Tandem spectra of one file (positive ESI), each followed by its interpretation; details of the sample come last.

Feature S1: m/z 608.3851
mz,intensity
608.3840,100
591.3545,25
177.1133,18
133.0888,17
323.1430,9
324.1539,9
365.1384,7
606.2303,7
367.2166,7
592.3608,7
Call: Ion formula probably C26H58NO14+. (p = 0.75). RT = 2.8 min.
Assigned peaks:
  177.1133 = C8H17O4+
  591.3545 = C26H55O14+ (loss of NH3)
  608.3840 = precursor

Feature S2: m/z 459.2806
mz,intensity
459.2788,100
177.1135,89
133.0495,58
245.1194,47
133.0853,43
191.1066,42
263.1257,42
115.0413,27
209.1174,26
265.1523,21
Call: Composition C20H43O11+; not identified further. This scan alone may not settle the call. RT = 2.5 min

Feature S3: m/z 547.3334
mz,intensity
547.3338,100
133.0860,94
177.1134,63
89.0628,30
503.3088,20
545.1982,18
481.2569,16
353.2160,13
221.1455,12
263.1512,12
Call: Tentatively dodecaethylene glycol, OCCOCCOCCOCCOCCOCCOCCOCCOCCOCCOCCOCCO (C24H50O13, [M+H]+). RT = 2.7 min

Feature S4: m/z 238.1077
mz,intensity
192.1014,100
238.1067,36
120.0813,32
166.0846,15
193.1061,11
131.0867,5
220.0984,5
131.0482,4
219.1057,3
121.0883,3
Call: Tentatively N-lactoyl-phenylalanine, CC(O)C(=O)NC(Cc1ccccc1)C(=O)O (C12H15NO4, [M+H]+). (p = 0.60). RT = 2.8 min.
Possible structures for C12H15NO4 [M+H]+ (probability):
  N-lactoyl-phenylalanine, CC(O)C(=O)NC(Cc1ccccc1)C(=O)O, p=0.60
  3-hydroxypropionyl phenylalanine, O=C(CCO)NC(Cc1ccccc1)C(=O)O, p=0.07
  not listed, p=0.33
Assigned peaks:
  120.0813 = C8H10N+
  131.0867 = C10H11+
  166.0846 = C9H12NO2+ (loss of C3H4O2)
  192.1014 = C11H14NO2+ (loss of CH2O2)
  238.1067 = precursor

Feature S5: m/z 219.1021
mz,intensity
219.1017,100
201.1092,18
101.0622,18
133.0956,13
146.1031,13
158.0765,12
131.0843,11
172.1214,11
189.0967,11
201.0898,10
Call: Composition C13H15O3+; not identified further. This scan alone may not settle the call. RT = 2.8 min

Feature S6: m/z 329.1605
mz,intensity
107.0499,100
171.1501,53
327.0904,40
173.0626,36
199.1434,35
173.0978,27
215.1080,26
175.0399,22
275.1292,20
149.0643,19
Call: Ion formula probably C16H25O7+. This scan alone may not settle the call. Some main peaks are unassigned, so the spectrum may be mixed. RT = 2.5 min

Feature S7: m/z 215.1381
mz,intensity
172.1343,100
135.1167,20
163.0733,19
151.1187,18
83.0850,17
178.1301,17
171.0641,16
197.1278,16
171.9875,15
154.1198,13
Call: Ion formula probably C10H19N2O3+. (p = 0.75). RT = 2.6 min.
Possible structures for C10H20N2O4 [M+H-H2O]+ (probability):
  Mebutamate, CCC(C)C(C)(COC(N)=O)COC(N)=O, p=0.21
  not listed, p=0.79
Assigned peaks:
  83.0850 = C6H11+
  172.1343 = C9H18NO2+ (loss of HNCO)
  197.1278 = C10H17N2O2+ (loss of H2O)

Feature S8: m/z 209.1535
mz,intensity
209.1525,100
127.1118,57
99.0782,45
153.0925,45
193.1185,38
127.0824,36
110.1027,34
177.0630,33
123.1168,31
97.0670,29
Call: Ion formula probably C13H21O2+. Some main peaks are unassigned, so the spectrum may be mixed. RT = 2.6 min

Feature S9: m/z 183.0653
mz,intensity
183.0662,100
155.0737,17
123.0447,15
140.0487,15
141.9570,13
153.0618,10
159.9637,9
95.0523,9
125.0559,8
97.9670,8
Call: Composition C9H11O4+; not identified further. This scan alone may not settle the call. RT = 2.6 min

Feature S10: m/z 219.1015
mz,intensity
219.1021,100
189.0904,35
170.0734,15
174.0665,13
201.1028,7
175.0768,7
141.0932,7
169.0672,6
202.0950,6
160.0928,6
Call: Ion formula probably C13H15O3+. (p = 0.80). RT = 2.8 min.
Possible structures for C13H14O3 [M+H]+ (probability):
  3,6-dimethoxytricyclo[6.2.1.02,7]undeca-2,4,6-trien-11-one, COc1ccc(OC)c2c1C1CCC2C1=O, p=0.16
  6,7-dimethoxy-3,4-dihydronaphthalene-1-carbaldehyde, COc1cc2c(cc1OC)C(C=O)=CCC2, p=0.06
  5,6-dimethoxy-2-isopropenylbenzofuran, C=C(C)c1cc2cc(OC)c(OC)cc2o1, p=0.05
  not listed, p=0.73
Assigned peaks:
  189.0904 = C12H13O2+ (loss of CH2O)
  219.1021 = precursor

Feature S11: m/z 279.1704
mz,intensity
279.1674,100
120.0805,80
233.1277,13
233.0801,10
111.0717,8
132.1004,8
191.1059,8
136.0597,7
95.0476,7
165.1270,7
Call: Likely formula C15H22N2O3 ([M+H]+, ion C15H23N2O3+). Class: Carboxylic acids and derivatives. (p = 0.88). RT = 2.6 min.
Assigned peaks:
  120.0805 = C8H10N+
  132.1004 = C6H14NO2+
  165.1270 = C11H17O+
  191.1059 = C12H15O2+ (loss of C3H8N2O)
  233.1277 = C13H17N2O2+ (loss of C2H6O)
  279.1674 = precursor

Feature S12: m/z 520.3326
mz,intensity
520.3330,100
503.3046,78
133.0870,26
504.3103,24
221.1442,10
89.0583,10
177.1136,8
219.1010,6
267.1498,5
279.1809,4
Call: Likely undecaethylene glycol, OCCOCCOCCOCCOCCOCCOCCOCCOCCOCCOCCO (C22H46O12, [M+NH4]+). Class: Organooxygen compounds. (p = 0.82). RT = 2.7 min.
Possible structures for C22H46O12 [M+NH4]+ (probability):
  undecaethylene glycol, OCCOCCOCCOCCOCCOCCOCCOCCOCCOCCOCCO, p=0.82
  not listed, p=0.18
Assigned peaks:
  89.0583 = C4H9O2+
  133.0870 = C6H13O3+
  219.1010 = C13H15O3+
  279.1809 = C13H27O6+
  503.3046 = C22H47O12+ (loss of NH3)
  520.3330 = precursor

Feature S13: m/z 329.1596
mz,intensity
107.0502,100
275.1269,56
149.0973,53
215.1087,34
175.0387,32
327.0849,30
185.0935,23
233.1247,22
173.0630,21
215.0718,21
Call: Ion formula probably C16H25O7+. RT = 2.5 min

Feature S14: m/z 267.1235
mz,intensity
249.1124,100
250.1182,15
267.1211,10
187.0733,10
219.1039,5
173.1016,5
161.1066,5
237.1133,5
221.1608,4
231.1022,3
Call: Likely formula C14H18O5 ([M+H]+, ion C14H19O5+). This scan alone may not settle the call. (p = 0.78). RT = 2.5 min.
Assigned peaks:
  237.1133 = C13H17O4+ (loss of CH2O)
  249.1124 = C14H17O4+ (loss of H2O)
  267.1211 = precursor

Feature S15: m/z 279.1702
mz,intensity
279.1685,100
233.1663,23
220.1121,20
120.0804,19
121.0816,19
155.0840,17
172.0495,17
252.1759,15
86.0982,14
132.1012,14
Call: Ion formula probably C15H23N2O3+. RT = 2.7 min

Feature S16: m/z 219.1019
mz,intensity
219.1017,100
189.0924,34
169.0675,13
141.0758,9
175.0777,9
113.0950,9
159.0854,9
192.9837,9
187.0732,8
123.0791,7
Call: Composition C13H15O3+; not identified further. This scan alone may not settle the call. RT = 2.7 min

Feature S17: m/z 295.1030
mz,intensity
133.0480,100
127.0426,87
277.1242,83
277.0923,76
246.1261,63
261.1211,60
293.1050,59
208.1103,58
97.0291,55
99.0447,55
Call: Ion formula probably C11H19O9+. This scan alone may not settle the call. Some main peaks are unassigned, so the spectrum may be mixed. RT = 2.6 min

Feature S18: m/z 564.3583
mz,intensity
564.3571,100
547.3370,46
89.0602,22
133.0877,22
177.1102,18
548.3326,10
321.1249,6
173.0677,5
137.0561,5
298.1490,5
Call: Ion formula probably C24H54NO13+. This scan alone may not settle the call. RT = 2.7 min

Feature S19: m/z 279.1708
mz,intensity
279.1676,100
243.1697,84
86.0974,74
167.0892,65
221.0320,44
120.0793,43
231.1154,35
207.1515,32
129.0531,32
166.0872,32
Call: Composition C15H23N2O3+; not identified further. This scan alone may not settle the call. RT = 2.5 min

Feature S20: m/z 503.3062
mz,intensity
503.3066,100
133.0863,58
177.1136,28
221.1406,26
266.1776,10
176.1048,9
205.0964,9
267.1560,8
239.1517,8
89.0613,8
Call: Likely undecaethylene glycol, OCCOCCOCCOCCOCCOCCOCCOCCOCCOCCOCCO (C22H46O12, [M+H]+). RT = 2.6 min

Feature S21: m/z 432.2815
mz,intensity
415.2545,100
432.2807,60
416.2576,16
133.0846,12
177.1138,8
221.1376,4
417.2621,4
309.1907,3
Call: Likely Nonaethylene glycol, OCCOCCOCCOCCOCCOCCOCCOCCOCCO (C18H38O10, [M+NH4]+). (p = 0.87). RT = 2.5 min.
Possible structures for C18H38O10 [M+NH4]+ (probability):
  Nonaethylene glycol, OCCOCCOCCOCCOCCOCCOCCOCCOCCO, p=0.87
  not listed, p=0.13
Assigned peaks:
  133.0846 = C6H13O3+
  221.1376 = C10H21O5+
  415.2545 = C18H39O10+ (loss of NH3)
  432.2807 = precursor

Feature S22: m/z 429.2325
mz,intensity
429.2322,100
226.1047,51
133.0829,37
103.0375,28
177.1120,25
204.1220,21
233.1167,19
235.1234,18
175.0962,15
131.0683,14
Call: Ion formula probably C18H37O11+. This scan alone may not settle the call. RT = 2.6 min

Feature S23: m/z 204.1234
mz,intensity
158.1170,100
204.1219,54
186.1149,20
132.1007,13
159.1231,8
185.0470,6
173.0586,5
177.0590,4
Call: Composition C9H18NO4+; not identified further. Class: Carboxylic acids and derivatives. This scan alone may not settle the call. (p = 0.91). RT = 2.6 min.
Assigned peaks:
  132.1007 = C6H14NO2+ (loss of C3H4O2)
  158.1170 = C8H16NO2+ (loss of CH2O2)
  204.1219 = precursor

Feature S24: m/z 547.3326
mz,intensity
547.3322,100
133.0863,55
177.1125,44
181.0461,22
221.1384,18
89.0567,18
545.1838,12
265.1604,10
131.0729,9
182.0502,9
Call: Tentatively dodecaethylene glycol, OCCOCCOCCOCCOCCOCCOCCOCCOCCOCCOCCOCCO (C24H50O13, [M+H]+). RT = 2.7 min

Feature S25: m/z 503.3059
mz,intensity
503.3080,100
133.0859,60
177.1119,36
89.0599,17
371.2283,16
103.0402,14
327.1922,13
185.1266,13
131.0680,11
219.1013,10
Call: Likely undecaethylene glycol, OCCOCCOCCOCCOCCOCCOCCOCCOCCOCCOCCO (C22H46O12, [M+H]+). RT = 2.6 min

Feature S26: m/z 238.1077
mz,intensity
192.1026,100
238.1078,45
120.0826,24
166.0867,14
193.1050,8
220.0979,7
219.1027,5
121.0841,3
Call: Tentatively N-lactoyl-phenylalanine, CC(O)C(=O)NC(Cc1ccccc1)C(=O)O (C12H15NO4, [M+H]+). (p = 0.61). RT = 2.8 min.
Possible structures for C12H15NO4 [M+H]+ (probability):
  N-lactoyl-phenylalanine, CC(O)C(=O)NC(Cc1ccccc1)C(=O)O, p=0.61
  3-hydroxypropionyl phenylalanine, O=C(CCO)NC(Cc1ccccc1)C(=O)O, p=0.07
  not listed, p=0.32
Assigned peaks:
  166.0867 = C9H12NO2+ (loss of C3H4O2)
  192.1026 = C11H14NO2+ (loss of CH2O2)
  220.0979 = C12H14NO3+ (loss of H2O)
  238.1078 = precursor

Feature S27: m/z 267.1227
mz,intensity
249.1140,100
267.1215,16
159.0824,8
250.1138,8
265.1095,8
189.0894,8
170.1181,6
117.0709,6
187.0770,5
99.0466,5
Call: Composition C14H19O5+; not identified further. This scan alone may not settle the call. RT = 2.5 min

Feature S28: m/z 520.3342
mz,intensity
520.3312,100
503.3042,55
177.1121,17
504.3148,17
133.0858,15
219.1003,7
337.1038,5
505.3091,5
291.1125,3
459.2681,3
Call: Likely undecaethylene glycol, OCCOCCOCCOCCOCCOCCOCCOCCOCCOCCOCCO (C22H46O12, [M+NH4]+). Class: Organooxygen compounds. (p = 0.81). RT = 2.6 min.
Possible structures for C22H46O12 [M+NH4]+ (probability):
  undecaethylene glycol, OCCOCCOCCOCCOCCOCCOCCOCCOCCOCCOCCO, p=0.81
  not listed, p=0.19
Assigned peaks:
  133.0858 = C6H13O3+
  177.1121 = C8H17O4+
  219.1003 = C13H15O3+
  503.3042 = C22H47O12+ (loss of NH3)
  520.3312 = precursor

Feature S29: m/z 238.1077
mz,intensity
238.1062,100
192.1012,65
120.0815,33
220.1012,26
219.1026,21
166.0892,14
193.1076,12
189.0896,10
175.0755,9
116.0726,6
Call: Tentatively N-lactoyl-phenylalanine, CC(O)C(=O)NC(Cc1ccccc1)C(=O)O (C12H15NO4, [M+H]+). Class: Carboxylic acids and derivatives. (p = 0.60). RT = 2.7 min.
Possible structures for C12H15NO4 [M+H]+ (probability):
  N-lactoyl-phenylalanine, CC(O)C(=O)NC(Cc1ccccc1)C(=O)O, p=0.60
  not listed, p=0.40
Assigned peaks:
  120.0815 = C8H10N+
  175.0755 = C11H11O2+ (loss of CH5NO2)
  192.1012 = C11H14NO2+ (loss of CH2O2)
  238.1062 = precursor

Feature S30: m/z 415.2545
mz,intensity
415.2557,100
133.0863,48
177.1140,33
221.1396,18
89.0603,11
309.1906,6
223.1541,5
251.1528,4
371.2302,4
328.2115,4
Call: Likely Nonaethylene glycol, OCCOCCOCCOCCOCCOCCOCCOCCOCCO (C18H38O10, [M+H]+). (p = 0.81). RT = 2.5 min.
Possible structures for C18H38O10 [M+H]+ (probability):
  Nonaethylene glycol, OCCOCCOCCOCCOCCOCCOCCOCCOCCO, p=0.81
  not listed, p=0.19
Assigned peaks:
  89.0603 = C4H9O2+
  133.0863 = C6H13O3+
  221.1396 = C10H21O5+
  223.1541 = C10H23O5+
  309.1906 = C14H29O7+
  415.2557 = precursor

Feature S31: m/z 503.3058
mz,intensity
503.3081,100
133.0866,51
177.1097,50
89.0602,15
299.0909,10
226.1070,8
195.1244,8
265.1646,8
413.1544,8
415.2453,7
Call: Likely undecaethylene glycol, OCCOCCOCCOCCOCCOCCOCCOCCOCCOCCOCCO (C22H46O12, [M+H]+). RT = 2.6 min

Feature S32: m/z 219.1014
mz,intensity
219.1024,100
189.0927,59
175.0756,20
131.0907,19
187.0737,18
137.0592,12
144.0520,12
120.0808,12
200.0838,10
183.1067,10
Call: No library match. No formula scored well. RT = 2.7 min

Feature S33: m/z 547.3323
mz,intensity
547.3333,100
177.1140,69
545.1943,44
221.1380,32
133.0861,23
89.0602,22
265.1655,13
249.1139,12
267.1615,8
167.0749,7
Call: Ion formula probably C24H51O13+. RT = 2.8 min

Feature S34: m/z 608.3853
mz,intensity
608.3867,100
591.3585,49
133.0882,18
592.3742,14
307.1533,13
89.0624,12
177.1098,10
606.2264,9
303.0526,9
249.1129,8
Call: Composition C26H58NO14+; not identified further. This scan alone may not settle the call. (p = 0.96). RT = 2.8 min.
Assigned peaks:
  249.1129 = C14H17O4+
  307.1533 = C17H23O5+
  591.3585 = C26H55O14+ (loss of NH3)
  608.3867 = precursor

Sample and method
Organism: Homo sapiens
MS platform: maXis
Preparation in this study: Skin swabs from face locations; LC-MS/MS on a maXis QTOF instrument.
This injection: material: facial skin swab; time: day 1, 0 hours after first use; treatment: Colgate facial cleanser
Title: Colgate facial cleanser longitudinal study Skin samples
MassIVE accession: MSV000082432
